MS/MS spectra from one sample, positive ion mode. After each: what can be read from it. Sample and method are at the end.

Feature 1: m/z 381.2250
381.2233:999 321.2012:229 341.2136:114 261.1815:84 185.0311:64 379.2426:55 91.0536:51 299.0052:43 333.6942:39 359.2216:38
Losses from the precursor: C2H4O2 to 321.2012. Fragments with one fitting formula: 91.0536 C7H7+. No formula scored well. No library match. RT 6.0 min.

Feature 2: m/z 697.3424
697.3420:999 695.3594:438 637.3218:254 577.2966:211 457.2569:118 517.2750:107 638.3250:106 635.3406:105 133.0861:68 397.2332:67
Losses from the precursor: C6H12O6 to 517.2750. No formula scored well. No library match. RT 6.0 min.

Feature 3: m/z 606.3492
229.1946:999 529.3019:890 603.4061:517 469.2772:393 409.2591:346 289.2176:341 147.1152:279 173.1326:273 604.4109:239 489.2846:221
Best ion formula, uncertain: C29H52NO12+. A better scan would help confirm this. RT 5.9 min.

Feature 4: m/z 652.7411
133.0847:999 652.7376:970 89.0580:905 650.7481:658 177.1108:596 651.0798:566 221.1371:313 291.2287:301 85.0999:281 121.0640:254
Fragments with one fitting formula: 133.0847 C6H13O3+, 121.0640 C8H9O+, 85.0999 C6H13+. No formula scored well. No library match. RT 6.1 min.

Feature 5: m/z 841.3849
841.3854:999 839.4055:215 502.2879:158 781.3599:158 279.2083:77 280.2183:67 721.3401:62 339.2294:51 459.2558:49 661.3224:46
Losses from the precursor: C2H4O2 to 781.3599. No formula scored well. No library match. RT 6.0 min.

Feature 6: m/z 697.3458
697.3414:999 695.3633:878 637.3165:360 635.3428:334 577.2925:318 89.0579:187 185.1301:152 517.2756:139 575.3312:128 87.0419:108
No formula scored well. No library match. RT 5.9 min.

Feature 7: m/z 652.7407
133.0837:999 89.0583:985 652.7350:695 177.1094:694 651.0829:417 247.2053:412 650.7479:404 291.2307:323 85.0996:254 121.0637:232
Fragments with one fitting formula: 121.0637 C8H9O+, 89.0583 C4H9O2+. No formula scored well. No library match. RT 6.1 min.

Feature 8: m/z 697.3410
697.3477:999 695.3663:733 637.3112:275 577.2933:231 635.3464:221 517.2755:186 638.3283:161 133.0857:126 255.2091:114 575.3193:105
Losses from the precursor: C6H12O6 to 517.2755. No formula scored well. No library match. RT 6.0 min.

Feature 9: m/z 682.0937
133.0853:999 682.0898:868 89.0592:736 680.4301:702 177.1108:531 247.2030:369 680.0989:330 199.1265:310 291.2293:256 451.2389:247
Fragments with one fitting formula: 133.0853 C6H13O3+, 89.0592 C4H9O2+. No formula scored well. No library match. RT 6.1 min.

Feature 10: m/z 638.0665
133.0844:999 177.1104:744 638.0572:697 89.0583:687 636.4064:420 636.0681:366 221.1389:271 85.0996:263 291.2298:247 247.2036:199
Fragments with one fitting formula: 89.0583 C4H9O2+. No formula scored well. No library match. RT 6.1 min.

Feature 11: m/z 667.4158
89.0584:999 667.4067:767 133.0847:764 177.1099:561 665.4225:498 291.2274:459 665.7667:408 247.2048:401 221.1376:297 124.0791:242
Fragments with one fitting formula: 133.0847 C6H13O3+, 89.0584 C4H9O2+. No formula scored well. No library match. RT 6.1 min.

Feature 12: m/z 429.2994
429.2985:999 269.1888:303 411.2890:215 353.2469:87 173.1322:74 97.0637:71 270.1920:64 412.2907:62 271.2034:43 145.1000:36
Ion formula C27H41O4+; adduct and structure open. A better scan would help confirm this. RT 6.0 min.

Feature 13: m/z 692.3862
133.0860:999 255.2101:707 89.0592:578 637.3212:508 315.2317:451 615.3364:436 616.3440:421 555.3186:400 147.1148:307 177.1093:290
Best ion formula, uncertain: C33H58NO14+. A better scan would help confirm this. RT 6.0 min.

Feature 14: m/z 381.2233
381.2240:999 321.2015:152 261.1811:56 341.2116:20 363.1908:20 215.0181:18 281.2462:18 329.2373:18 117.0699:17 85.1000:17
Losses from the precursor: C2H4O2 to 321.2015. Fragments with one fitting formula: 85.1000 C6H13+. No formula scored well. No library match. RT 6.0 min.

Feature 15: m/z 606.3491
229.1928:999[C17H25+] 529.3040:903 289.2190:656 173.1295:441 159.1162:364[C12H15+] 469.2745:353[C25H41O8+] 603.4064:339 530.2961:332 549.3059:293 147.1145:280
Best ion formula, uncertain: C29H52NO12+. A better scan would help confirm this. RT 5.9 min.

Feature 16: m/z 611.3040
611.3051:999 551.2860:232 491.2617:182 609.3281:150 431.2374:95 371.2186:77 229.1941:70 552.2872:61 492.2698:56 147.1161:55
Losses from the precursor: C6H12O6 to 431.2374. Fragments with one fitting formula: 147.1161 C11H15+. No formula scored well. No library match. RT 5.9 min.

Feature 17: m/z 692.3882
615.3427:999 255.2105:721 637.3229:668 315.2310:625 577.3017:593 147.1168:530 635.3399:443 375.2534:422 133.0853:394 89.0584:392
Fragments with one fitting formula: 133.0853 C6H13O3+, 89.0584 C4H9O2+. No formula scored well. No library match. RT 6.0 min.

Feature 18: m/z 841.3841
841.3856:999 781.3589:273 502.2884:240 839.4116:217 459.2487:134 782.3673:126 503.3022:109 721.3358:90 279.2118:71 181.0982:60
Losses from the precursor: C2H4O2 to 781.3589. No formula scored well. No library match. RT 5.9 min.

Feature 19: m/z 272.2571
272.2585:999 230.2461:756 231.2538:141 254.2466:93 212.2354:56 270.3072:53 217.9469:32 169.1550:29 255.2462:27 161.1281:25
Losses from the precursor: C2H2O to 230.2461. Candidate ion formulas, none certain: C16H34NO2+ (score 0.92, explains 52%). The first would be C16H33NO2 as [M+H]+. If C16H34NO2+: assigned ions: 254.2466 C16H32NO+, 230.2461 C14H32NO+, 212.2354 C14H30N+. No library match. RT 6.0 min.

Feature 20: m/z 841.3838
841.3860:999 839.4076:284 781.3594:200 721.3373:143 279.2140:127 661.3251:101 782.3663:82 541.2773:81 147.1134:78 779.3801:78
Losses from the precursor: C2H4O2 to 781.3594. No formula scored well. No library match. RT 6.0 min.

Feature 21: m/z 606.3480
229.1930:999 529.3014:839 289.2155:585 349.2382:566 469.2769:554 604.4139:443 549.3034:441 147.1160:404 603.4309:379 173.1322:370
Best ion formula, uncertain: C29H52NO12+. A better scan would help confirm this. RT 6.0 min.

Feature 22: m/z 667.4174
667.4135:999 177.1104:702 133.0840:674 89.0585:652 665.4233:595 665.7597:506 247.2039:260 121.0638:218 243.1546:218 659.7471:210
Fragments with one fitting formula: 121.0638 C8H9O+, 89.0585 C4H9O2+. No formula scored well. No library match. RT 6.1 min.

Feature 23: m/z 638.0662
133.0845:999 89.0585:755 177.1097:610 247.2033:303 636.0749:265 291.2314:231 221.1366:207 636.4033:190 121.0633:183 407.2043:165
Fragments with one fitting formula: 89.0585 C4H9O2+. No formula scored well. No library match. RT 6.1 min.

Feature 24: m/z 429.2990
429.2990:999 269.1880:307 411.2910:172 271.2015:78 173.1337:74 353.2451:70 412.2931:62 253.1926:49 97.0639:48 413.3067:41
Fragments with one fitting formula: 97.0639 C6H9O+. No formula scored well. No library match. RT 6.0 min.

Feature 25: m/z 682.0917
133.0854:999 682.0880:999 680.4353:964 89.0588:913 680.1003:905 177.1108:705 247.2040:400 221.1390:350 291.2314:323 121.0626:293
Fragments with one fitting formula: 133.0854 C6H13O3+, 89.0588 C4H9O2+. No formula scored well. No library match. RT 6.1 min.

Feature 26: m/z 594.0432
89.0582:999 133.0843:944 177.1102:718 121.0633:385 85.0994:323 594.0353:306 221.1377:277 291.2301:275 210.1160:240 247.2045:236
Fragments with one fitting formula: 89.0582 C4H9O2+. No formula scored well. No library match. RT 6.1 min.

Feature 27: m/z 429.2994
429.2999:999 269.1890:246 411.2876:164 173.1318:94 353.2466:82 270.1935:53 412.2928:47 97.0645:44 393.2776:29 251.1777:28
Losses from the precursor: H2O to 411.2876, 2 H2O to 393.2776. Fragments with one fitting formula: 173.1318 C13H17+, 97.0645 C6H9O+. No formula scored well. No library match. RT 6.0 min.

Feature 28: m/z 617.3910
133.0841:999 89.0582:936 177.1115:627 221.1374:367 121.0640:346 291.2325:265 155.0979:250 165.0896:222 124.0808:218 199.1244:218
Fragments with one fitting formula: 121.0640 C8H9O+, 89.0582 C4H9O2+. No formula scored well. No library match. RT 6.1 min.

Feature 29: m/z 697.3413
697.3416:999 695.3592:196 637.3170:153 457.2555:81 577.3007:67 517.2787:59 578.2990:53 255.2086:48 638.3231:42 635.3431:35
Losses from the precursor: C2H4O2 to 637.3170. No formula scored well. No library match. RT 6.0 min.

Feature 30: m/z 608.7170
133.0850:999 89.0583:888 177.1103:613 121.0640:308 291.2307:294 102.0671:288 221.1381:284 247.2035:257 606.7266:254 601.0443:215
Fragments with one fitting formula: 133.0850 C6H13O3+, 121.0640 C8H9O+, 89.0583 C4H9O2+. No formula scored well. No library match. RT 6.1 min.

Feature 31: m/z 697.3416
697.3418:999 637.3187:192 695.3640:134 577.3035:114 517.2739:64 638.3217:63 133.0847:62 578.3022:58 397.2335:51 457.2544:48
Losses from the precursor: C2H4O2 to 637.3187, C6H12O6 to 517.2739. Fragments with one fitting formula: 133.0847 C6H13O3+. No formula scored well. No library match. RT 6.0 min.

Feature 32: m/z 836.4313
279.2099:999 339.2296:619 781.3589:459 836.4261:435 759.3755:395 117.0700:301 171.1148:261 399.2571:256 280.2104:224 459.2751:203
Fragments with one fitting formula: 171.1148 C13H15+. No formula scored well. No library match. RT 6.0 min.

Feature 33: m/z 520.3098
203.1779:999[C15H23+] 443.2628:303 147.1155:130[C11H15+] 204.1824:126 444.2657:101 119.0843:96[C9H11+] 91.0546:92 133.0961:80 161.1342:78 463.2715:58
Ion formula C25H46NO10+; adduct and structure open. A better scan would help confirm this. RT 6.0 min.

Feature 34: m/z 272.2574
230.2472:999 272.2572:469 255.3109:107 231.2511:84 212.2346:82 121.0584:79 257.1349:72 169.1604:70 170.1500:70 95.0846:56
Ion formula C16H34NO2+; adduct and structure open. A better scan would help confirm this. RT 6.0 min.

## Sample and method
Species: Homo sapiens
Acquired on: maXis impact HD
Study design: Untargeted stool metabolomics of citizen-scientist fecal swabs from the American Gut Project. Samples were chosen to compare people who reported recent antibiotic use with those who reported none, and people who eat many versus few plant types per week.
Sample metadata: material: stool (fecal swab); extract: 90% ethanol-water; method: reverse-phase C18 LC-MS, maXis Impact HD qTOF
Study: American Gut Phase 1 - Metabolomics
